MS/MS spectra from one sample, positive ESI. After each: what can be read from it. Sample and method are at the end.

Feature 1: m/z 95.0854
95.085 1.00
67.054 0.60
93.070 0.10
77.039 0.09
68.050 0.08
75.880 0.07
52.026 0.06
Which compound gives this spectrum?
The ion is C7H11+. A better scan would help confirm this. Confidence 0.98. Elutes at 7.5 min.
Annotated peaks: 67.054 = C5H7+; 95.085 = C7H11+ (precursor)

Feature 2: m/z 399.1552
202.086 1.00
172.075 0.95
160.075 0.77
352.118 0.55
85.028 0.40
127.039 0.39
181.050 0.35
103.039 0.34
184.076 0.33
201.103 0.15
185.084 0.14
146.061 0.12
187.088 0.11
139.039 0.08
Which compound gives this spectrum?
Formula candidates: C21H23N2O6+ 0.59. Top candidate: [M+H]+ of C21H22N2O6. Assuming C21H23N2O6+: assigned ions: 352.118 C20H18NO5+, 202.086 C12H12NO2+, 201.103 C12H13N2O+, 184.076 C12H10NO+, 181.050 C9H9O4+, 172.075 C11H10NO+, 160.075 C10H10NO+, 146.061 C9H8NO+, 139.039 C7H7O3+, 127.039 C6H7O3+, 103.039 C4H7O3+, 85.028 C4H5O2+. Elutes at 7.5 min.

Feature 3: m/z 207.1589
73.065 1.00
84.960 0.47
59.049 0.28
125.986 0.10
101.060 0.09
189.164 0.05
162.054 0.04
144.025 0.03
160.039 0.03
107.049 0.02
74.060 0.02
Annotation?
Ion C10H23O4+, likely [M+H]+ of C10H22O4; structure open. Class: Organooxygen compounds. A better scan would help confirm this. Confidence 0.89. Elutes at 7.5 min.
Annotated peaks: 59.049 = C3H7O+; 73.065 = C4H9O+; 101.060 = C5H9O2+
Ranked candidates for C10H22O4 [M+H]+: COCC(C)OCC(C)OCC(C)O (0.39); 2-[2-(2-methoxypropoxy)propoxy]propan-1-ol, COC(C)COC(C)COC(C)CO (0.09); 2-[1-(1-methoxypropan-2-yloxy)propan-2-yloxy]propan-1-ol, COCC(C)OCC(C)OC(C)CO (0.03); 1-[1-(2-methoxypropoxy)propan-2-yloxy]propan-2-ol, COC(C)COCC(C)OCC(C)O (0.03); something else (0.46)

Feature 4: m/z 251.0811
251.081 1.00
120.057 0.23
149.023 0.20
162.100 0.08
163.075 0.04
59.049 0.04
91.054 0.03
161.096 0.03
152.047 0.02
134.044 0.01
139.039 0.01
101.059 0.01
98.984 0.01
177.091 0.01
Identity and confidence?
Low-mass fragments fit 91.054 C7H7+, 59.049 C3H7O+. Elutes at 7.5 min.

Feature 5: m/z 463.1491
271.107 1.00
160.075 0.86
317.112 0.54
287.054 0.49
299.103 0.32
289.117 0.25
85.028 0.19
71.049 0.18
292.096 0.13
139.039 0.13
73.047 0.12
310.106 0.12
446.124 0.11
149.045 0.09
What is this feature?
Best ion formula, uncertain: C25H23N2O7+. Confidence 0.54. Elutes at 7.5 min.
Annotated peaks: 71.049 = C4H7O+; 85.028 = C4H5O2+; 139.039 = C7H7O3+; 149.045 = C5H9O5+; 160.075 = C10H10NO+; 271.107 = C15H15N2O3+; 287.054 = C15H11O6+; 289.117 = C15H17N2O4+; 292.096 = C18H14NO3+; 299.103 = C16H15N2O4+; 310.106 = C18H16NO4+; 317.112 = C16H17N2O5+; 446.124 = C25H20NO7+

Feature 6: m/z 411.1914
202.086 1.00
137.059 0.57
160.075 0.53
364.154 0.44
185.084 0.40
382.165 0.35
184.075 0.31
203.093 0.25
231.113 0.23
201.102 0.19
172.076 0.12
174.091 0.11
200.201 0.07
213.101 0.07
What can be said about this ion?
Formula candidates: C23H27N2O5+ 0.54. Top candidate: [M+H]+ of C23H26N2O5. Assuming C23H27N2O5+: peaks explained: 382.165 C22H24NO5+, 364.154 C22H22NO4+, 231.113 C13H15N2O2+, 213.101 C13H13N2O+, 202.086 C12H12NO2+, 201.102 C12H13N2O+, 184.075 C12H10NO+, 174.091 C11H12NO+, 172.076 C11H10NO+, 160.075 C10H10NO+, 137.059 C8H9O2+. Elutes at 7.5 min.

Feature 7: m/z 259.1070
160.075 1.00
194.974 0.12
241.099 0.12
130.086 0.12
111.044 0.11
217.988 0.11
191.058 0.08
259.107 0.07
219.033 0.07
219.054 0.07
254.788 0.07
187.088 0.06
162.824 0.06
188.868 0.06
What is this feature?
Best ion formula, uncertain: C14H15N2O3+. Confidence 0.71. Elutes at 7.5 min.
Annotated peaks: 111.044 = C6H7O2+; 160.075 = C10H10NO+; 259.107 = C14H15N2O3+ (precursor)
Ranked candidates for C14H16N2O4 [M+H-H2O]+: Bufobutanoic Acid, O=C(O)CCC(=O)NCCc1c[nH]c2ccc(O)cc12 (0.10); something else (0.90)

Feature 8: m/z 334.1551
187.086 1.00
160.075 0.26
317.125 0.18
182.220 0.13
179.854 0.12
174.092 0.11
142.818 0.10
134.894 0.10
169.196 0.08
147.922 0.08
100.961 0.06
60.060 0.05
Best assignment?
Formula candidates: C20H20N3O2+ 0.77. Top candidate: [M+H]+ of C20H19N3O2. Assuming C20H20N3O2+: fragments: 187.086 C11H11N2O+, 174.092 C11H12NO+, 160.075 C10H10NO+. Elutes at 7.5 min.

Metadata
The study covers: Aspergillaceae sp., Meruliaceae sp.
Acquired on: Q Exactive Plus
Study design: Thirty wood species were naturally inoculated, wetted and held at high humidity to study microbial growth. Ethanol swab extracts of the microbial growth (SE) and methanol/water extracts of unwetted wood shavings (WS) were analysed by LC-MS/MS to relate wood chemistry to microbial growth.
Extract: 50/50 methanol/water
Material: unwetted wood shavings
Dataset: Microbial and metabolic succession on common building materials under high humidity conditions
Keywords: metabolomics, built environment, wood
Accession: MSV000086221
